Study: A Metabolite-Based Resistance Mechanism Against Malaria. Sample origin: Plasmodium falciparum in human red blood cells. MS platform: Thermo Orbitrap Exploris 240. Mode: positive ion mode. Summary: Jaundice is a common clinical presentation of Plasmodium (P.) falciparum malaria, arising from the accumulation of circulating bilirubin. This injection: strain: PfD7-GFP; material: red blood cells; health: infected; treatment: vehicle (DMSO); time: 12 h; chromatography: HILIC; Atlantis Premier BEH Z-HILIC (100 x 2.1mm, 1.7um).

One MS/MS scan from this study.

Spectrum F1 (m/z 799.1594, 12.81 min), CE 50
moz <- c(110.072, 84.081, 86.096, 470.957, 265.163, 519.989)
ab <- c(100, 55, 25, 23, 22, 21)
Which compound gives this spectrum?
Small ions: 110.072 C5H8N3+, 86.096 C5H12N+, 84.081 C5H10N+. Often a marker: 110.072 (histidine immonium), 86.096 (leucine or isoleucine immonium), 84.081 (lysine or pipecolate immonium); isomers are possible. Formula: undetermined. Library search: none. The spectrum may be mixed.
